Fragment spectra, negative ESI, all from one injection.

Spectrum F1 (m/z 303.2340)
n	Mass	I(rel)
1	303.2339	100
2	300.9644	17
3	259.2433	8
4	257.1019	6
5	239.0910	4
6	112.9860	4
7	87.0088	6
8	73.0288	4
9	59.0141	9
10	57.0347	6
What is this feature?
Best ion formula, uncertain: C20H31O2-. A better scan would help confirm this. It comes off at 12.7 min. Collision energy 28.

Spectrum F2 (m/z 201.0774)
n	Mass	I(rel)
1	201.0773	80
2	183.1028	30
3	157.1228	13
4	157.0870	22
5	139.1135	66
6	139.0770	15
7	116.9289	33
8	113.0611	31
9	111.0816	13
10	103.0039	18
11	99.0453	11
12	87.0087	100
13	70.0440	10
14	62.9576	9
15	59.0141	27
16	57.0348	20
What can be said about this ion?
Best ion formula, uncertain: C9H13O5-. A better scan would help confirm this. Estimated probability 0.83. The spectrum may be mixed. It comes off at 12.7 min. Collision energy 28.
Peak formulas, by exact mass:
  201.0773 = C9H13O5- precursor
  157.0870 = C8H13O3-
  139.0770 = C8H11O2-
  113.0611 = C6H9O2-
  111.0816 = C7H11O-
  103.0039 = C3H3O4-
  99.0453 = C5H7O2-
  87.0087 = C3H3O3-
  59.0141 = C2H3O2-
  57.0348 = C3H5O-

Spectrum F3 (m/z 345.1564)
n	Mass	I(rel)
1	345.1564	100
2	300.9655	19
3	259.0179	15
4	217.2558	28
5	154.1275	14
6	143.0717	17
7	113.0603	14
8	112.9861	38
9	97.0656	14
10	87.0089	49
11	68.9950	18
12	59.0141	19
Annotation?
Best ion formula, uncertain: C16H25O8-. This spectrum alone may not be enough to confirm it. It comes off at 12.6 min. Collision energy 28.

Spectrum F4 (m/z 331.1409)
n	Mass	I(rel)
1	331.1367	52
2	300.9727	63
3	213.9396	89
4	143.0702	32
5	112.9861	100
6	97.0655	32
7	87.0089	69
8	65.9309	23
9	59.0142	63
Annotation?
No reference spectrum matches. No confident formula. Fragments with one fitting formula: 87.0089 C3H3O3-, 59.0142 C2H3O2-. It comes off at 12.7 min. Collision energy 28.

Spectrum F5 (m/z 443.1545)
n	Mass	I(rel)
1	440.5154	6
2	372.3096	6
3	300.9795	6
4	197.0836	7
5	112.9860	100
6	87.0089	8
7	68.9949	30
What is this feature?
Best ion formula, uncertain: C18H28NaO11-. This ion alone may not settle the call. Estimated probability 0.51. It comes off at 12.6 min. Collision energy 28.
Peak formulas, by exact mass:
  112.9860 = C2H2NaO4-
  87.0089 = C3H3O3-

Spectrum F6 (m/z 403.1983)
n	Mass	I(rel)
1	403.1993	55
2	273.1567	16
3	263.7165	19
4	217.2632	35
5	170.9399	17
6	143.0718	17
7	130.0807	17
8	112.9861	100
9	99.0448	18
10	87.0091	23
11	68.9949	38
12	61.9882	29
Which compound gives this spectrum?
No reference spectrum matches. No confident formula. Fragments with one fitting formula: 143.0718 C7H11O3-, 87.0091 C3H3O3-. The spectrum may be mixed. It comes off at 12.7 min. Collision energy 28.

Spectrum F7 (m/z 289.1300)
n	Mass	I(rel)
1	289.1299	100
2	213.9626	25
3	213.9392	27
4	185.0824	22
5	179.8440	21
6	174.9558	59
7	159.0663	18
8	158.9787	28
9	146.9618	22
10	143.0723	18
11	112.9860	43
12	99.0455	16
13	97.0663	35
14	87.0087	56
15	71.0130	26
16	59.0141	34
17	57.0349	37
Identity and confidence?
Likely magnesium adduct ion: MgC12H24NO3Cl-. Estimated probability 0.54. It comes off at 12.6 min. Collision energy 28.

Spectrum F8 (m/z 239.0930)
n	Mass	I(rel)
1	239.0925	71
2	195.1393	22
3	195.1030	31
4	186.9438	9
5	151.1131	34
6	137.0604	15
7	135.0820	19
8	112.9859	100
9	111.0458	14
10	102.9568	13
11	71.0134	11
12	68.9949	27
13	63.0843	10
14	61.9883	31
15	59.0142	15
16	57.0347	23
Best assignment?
The ion is C12H15O5-. This ion alone may not settle the call. It comes off at 12.6 min. Collision energy 28.

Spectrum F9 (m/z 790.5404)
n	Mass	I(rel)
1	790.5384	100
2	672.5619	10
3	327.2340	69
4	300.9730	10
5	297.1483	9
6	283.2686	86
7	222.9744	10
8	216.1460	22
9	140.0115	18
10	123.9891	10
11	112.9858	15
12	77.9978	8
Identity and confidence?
The ion is C45H77NO8P-. It comes off at 12.7 min. Collision energy 28.

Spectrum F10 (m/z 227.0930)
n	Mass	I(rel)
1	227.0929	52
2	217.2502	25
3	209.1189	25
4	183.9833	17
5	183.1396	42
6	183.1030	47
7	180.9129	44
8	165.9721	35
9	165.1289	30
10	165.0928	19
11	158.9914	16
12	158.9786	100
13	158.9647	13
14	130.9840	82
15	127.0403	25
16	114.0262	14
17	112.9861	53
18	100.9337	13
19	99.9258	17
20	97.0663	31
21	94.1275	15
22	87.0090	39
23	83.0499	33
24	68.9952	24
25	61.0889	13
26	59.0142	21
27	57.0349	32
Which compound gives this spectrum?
Best ion formula, uncertain: C11H15O5-. Some main peaks are unassigned, so the spectrum may be mixed. The spectrum may be mixed. It comes off at 12.6 min. Collision energy 28.

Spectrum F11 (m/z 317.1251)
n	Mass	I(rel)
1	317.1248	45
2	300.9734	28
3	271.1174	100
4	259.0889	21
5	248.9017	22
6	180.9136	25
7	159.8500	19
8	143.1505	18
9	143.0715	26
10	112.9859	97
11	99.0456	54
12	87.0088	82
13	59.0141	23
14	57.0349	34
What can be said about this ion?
Best ion formula, uncertain: C14H21O8-. This ion alone may not settle the call. It comes off at 12.8 min. Collision energy 28.

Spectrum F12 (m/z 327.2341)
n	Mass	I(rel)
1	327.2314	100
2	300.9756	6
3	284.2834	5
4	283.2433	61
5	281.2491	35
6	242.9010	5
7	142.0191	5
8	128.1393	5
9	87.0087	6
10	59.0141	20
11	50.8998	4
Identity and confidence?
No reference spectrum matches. No confident formula. Mass differences fit CO2 to 283.2433. Fragments with one fitting formula: 87.0087 C3H3O3-, 59.0141 C2H3O2-. It comes off at 12.7 min. Collision energy 28.

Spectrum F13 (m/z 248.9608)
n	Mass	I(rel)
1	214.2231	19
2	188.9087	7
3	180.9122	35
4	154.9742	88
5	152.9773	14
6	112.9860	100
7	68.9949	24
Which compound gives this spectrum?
Likely inorganic or metal-containing ion. Estimated probability 0.80. It comes off at 12.7 min. Collision energy 28.

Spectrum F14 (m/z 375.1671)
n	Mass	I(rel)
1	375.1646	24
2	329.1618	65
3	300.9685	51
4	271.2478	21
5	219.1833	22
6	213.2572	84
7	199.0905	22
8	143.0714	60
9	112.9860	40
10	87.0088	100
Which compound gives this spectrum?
Best ion formula, uncertain: C17H27O9-. It comes off at 12.7 min. Collision energy 28.

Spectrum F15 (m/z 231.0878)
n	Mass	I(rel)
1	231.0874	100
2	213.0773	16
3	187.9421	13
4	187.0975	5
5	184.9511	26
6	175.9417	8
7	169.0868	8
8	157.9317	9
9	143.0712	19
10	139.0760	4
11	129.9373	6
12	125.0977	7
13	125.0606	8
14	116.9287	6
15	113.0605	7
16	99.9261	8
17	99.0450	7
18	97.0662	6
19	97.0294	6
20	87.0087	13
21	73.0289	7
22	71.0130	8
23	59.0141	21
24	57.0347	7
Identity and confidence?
The ion is C10H15O6-. Estimated probability 1.00. It comes off at 12.7 min. Collision energy 28.
Peak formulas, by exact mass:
  231.0874 = C10H15O6- precursor
  213.0773 = C10H13O5-
  187.0975 = C9H15O4-
  169.0868 = C9H13O3-
  143.0712 = C7H11O3-
  139.0760 = C8H11O2-
  125.0977 = C8H13O-
  125.0606 = C7H9O2-
  113.0605 = C6H9O2-
  99.0450 = C5H7O2-
  97.0662 = C6H9O-
  97.0294 = C5H5O2-
  87.0087 = C3H3O3-
  73.0289 = C3H5O2-
  71.0130 = C3H3O2-
  59.0141 = C2H3O2-
  57.0347 = C3H5O-

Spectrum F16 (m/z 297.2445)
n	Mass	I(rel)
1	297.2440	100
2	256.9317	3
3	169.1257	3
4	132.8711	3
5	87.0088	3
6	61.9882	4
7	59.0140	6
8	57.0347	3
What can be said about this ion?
Best ion formula, uncertain: C18H33O3-. It comes off at 12.7 min. Collision energy 28.

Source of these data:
Species: Mus musculus
Mass spectrometer: Thermo Q Exactive HF hybrid Orbitrap
Medium: standard chow diet
Material: liver
Title: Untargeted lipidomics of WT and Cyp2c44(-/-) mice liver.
